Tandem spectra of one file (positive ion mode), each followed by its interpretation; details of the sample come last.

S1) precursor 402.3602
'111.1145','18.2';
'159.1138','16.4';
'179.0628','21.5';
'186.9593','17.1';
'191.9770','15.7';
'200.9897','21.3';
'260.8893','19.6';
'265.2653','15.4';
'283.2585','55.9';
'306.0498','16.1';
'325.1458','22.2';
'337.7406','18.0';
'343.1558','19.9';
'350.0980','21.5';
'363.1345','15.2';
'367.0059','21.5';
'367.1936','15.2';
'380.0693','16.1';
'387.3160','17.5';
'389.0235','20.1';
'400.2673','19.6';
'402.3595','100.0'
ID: Tentative composition C23H48NO4+. This scan alone may not settle the call. tR 5.9 min.

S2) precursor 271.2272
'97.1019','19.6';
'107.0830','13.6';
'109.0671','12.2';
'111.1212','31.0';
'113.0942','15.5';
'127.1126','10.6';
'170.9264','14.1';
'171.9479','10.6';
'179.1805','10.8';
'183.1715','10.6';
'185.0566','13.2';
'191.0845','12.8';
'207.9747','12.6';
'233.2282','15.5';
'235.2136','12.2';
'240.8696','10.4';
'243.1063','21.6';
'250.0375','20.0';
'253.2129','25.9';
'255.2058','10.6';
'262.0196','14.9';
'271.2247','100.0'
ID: Tentative composition C16H31O3+. Some main peaks are unassigned, so the spectrum may be mixed. tR 5.9 min.

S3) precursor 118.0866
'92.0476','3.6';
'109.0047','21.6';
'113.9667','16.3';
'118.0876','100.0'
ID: Tentative composition C5H12NO2+. tR 6.0 min.

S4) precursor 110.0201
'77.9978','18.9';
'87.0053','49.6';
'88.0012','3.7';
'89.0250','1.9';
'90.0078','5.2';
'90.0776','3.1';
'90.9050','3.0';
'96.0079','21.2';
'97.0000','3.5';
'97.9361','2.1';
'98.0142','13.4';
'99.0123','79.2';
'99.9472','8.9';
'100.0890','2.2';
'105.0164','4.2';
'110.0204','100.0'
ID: Probably not a sample metabolite as such: magnesium adduct ion, MgC2H7O2Na+. This scan alone may not settle the call. (p = 0.77). tR 6.0 min.

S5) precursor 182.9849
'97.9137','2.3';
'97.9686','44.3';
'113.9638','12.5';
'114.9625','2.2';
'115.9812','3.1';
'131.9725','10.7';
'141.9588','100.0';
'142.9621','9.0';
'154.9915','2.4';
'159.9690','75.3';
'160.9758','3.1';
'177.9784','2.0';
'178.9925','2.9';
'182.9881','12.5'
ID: Likely inorganic or metal-containing ion. (p = 0.80). tR 6.0 min.

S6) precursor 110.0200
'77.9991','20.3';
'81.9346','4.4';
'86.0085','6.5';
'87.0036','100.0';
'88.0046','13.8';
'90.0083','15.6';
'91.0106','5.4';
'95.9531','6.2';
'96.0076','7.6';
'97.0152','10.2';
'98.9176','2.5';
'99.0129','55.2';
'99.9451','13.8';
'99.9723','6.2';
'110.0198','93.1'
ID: Probably not a sample metabolite as such: magnesium adduct ion, MgC2H7O2Na+. This scan alone may not settle the call. (p = 0.79). tR 6.0 min.

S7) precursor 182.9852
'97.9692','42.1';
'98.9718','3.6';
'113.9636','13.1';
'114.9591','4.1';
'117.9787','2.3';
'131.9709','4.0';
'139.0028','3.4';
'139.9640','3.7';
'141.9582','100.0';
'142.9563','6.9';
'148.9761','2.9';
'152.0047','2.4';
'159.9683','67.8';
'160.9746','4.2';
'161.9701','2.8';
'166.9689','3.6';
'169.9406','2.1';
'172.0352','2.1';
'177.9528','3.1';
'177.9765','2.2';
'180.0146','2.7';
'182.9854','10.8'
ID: Likely inorganic or metal-containing ion. (p = 0.80). tR 6.0 min.

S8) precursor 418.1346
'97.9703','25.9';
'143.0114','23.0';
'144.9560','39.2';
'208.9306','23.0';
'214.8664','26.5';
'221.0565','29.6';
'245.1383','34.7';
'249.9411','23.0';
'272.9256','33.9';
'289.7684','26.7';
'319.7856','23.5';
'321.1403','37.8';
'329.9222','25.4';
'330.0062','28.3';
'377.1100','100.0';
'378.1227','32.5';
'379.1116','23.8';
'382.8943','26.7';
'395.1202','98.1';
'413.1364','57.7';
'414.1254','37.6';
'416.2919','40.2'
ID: No annotation. tR 6.0 min.

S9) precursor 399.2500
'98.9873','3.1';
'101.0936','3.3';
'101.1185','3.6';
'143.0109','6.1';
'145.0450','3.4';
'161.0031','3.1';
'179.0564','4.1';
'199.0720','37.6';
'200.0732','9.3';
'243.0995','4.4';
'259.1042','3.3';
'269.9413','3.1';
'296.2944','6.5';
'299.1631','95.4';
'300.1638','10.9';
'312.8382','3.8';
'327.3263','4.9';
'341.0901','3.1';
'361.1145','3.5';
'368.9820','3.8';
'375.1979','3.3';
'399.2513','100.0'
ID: [M+H]+ of C18H39O7P; probably Tri(butoxyethyl)phosphate, CCCCOCCOP(=O)(OCCOCCCC)OCCOCCCC or a near isomer. (p = 0.90). tR 6.0 min.
Fragment ions: 143.0109 = C2H8O5P+; 199.0720 = C6H16O5P+; 243.0995 = C8H20O6P+; 299.1631 = C12H28O6P+; 399.2513 = precursor
Possible structures for C18H39O7P [M+H]+ (probability): 0.49 Tri(butoxyethyl)phosphate, CCCCOCCOP(=O)(OCCOCCCC)OCCOCCCC; 0.11 tris[1-(2-methylpropoxy)ethyl] phosphate, CC(C)COC(C)OP(=O)(OC(C)OCC(C)C)OC(C)OCC(C)C; 0.40 none of these

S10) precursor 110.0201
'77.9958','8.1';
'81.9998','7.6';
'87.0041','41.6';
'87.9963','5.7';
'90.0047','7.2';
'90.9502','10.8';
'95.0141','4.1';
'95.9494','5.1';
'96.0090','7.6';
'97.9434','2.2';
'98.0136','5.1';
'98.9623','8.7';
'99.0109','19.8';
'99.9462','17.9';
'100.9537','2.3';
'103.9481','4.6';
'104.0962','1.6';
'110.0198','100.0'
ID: Probably not a sample metabolite as such: magnesium adduct ion, MgC2H7O2Na+. This scan alone may not settle the call. (p = 0.78). tR 6.0 min.

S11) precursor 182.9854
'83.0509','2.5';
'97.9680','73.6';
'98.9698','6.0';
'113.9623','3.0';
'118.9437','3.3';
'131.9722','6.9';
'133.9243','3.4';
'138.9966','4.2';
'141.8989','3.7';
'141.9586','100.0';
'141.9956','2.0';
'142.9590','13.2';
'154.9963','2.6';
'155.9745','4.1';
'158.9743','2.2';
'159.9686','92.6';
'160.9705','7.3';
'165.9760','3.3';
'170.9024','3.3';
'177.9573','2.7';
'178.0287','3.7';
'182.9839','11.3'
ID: Likely inorganic or metal-containing ion. (p = 0.80). tR 6.0 min.

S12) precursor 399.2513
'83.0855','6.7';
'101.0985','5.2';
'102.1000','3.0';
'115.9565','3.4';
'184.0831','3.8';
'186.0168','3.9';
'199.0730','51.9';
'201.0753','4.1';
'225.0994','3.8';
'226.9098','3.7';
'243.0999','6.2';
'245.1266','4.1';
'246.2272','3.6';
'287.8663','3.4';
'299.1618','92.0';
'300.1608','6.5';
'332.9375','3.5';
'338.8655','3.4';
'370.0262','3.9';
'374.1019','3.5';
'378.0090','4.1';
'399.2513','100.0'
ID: [M+H]+ of C18H39O7P; probably Tri(butoxyethyl)phosphate, CCCCOCCOP(=O)(OCCOCCCC)OCCOCCCC or a near isomer. (p = 0.90). tR 6.0 min.
Fragment ions: 83.0855 = C6H11+; 199.0730 = C6H16O5P+; 243.0999 = C8H20O6P+; 299.1618 = C12H28O6P+; 399.2513 = precursor
Possible structures for C18H39O7P [M+H]+ (probability): 0.57 Tri(butoxyethyl)phosphate, CCCCOCCOP(=O)(OCCOCCCC)OCCOCCCC; 0.08 tris[1-(2-methylpropoxy)ethyl] phosphate, CC(C)COC(C)OP(=O)(OC(C)OCC(C)C)OC(C)OCC(C)C; 0.03 tris(1-propoxypropyl) phosphate, CCCOC(CC)OP(=O)(OC(CC)OCCC)OC(CC)OCCC; 0.32 none of these

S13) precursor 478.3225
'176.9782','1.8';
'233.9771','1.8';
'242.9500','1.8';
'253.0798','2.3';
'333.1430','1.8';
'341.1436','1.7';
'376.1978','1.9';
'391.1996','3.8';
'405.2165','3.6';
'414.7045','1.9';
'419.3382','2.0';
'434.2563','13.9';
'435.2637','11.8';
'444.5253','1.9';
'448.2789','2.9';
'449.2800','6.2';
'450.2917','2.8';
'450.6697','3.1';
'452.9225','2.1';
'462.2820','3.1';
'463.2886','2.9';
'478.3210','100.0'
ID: C33H40N3+; most likely C33H39N3 as [M+H]+. No structure assigned. tR 6.1 min.

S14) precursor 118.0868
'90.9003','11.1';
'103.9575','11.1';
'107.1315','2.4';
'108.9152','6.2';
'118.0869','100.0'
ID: The ion is C5H12NO2+. This scan alone may not settle the call. tR 6.1 min.

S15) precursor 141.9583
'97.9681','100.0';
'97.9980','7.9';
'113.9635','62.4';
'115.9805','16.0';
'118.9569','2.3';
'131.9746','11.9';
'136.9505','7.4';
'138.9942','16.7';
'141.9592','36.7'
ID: Likely inorganic or metal-containing ion. (p = 0.80). tR 6.1 min.

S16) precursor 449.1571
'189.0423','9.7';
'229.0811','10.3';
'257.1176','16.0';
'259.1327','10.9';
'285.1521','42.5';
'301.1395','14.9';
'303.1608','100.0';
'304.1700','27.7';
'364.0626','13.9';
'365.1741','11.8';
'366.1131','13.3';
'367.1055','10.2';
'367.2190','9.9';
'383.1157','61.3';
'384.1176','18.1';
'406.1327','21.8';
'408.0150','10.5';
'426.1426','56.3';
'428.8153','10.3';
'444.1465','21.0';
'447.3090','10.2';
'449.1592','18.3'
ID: Tentative composition C24H26NaO7+. tR 6.1 min.

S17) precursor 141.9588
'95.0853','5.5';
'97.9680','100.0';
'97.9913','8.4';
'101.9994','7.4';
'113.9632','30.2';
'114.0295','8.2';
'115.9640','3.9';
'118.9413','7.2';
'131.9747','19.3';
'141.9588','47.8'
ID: Likely inorganic or metal-containing ion. (p = 0.80). tR 6.2 min.

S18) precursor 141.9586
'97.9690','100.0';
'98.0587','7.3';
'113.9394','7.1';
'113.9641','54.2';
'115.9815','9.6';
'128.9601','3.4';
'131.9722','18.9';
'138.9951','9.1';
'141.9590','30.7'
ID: Likely inorganic or metal-containing ion. (p = 0.80). tR 6.2 min.

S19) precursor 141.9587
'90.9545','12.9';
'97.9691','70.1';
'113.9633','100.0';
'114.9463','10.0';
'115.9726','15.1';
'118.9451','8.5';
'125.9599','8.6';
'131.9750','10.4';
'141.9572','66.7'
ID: Likely inorganic or metal-containing ion. (p = 0.80). tR 6.2 min.

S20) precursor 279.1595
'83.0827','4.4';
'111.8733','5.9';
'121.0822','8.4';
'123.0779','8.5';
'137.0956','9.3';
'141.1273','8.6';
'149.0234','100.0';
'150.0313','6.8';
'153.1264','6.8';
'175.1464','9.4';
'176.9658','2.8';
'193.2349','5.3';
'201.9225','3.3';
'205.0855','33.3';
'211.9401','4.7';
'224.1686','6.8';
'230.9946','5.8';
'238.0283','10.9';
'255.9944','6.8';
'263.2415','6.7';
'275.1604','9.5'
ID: [M+H]+ of C16H22O4; a weak lead is Dibutyl phthalate, CCCCOC(=O)c1ccccc1C(=O)OCCCC or something close to it. (p = 0.61). tR 6.2 min.
Fragment ions: 137.0956 = C9H13O+; 141.1273 = C9H17O+; 149.0234 = C8H5O3+; 153.1264 = C10H17O+; 205.0855 = C12H13O3+ (loss of C4H10O)
Possible structures for C16H22O4 [M+H]+ (probability): 0.30 Dibutyl phthalate, CCCCOC(=O)c1ccccc1C(=O)OCCCC; 0.17 Butyl isobutyl phthalate, CCCCOC(=O)c1ccccc1C(=O)OCC(C)C; 0.53 none of these

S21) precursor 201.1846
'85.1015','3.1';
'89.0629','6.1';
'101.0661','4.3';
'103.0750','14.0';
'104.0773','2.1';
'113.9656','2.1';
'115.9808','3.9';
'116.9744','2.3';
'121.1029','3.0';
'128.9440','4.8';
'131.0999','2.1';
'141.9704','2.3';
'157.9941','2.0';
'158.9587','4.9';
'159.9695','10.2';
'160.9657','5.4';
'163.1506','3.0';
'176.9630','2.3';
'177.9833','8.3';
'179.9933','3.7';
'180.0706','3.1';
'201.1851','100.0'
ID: Tentative composition C12H25O2+. tR 6.2 min.

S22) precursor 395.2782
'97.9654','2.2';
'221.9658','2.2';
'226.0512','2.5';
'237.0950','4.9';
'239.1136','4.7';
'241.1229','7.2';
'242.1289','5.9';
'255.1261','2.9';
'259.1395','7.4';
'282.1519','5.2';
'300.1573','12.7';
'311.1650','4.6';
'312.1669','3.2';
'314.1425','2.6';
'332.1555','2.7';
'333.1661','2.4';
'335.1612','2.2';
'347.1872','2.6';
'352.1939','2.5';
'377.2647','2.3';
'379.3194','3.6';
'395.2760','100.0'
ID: Tentative composition C21H40NaO5+. This ion alone may not settle the call. tR 6.2 min.

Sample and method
Species: Homo sapiens
MS platform: maXis
Study design: Saliva from children with severe dental caries and caries-free children was profiled by untargeted LC-MS/MS to check whether small-molecule profiles differ with oral health status. The results were compared with biosynthetic gene clusters predicted from oral metagenomes.
Extract: methanol-water (4:1)
Dentition stage: Mixed
Material: saliva
Method: C18 reverse phase, ESI positive, maXis
Clinical group: severe dental caries
Title: Children Saliva
Repository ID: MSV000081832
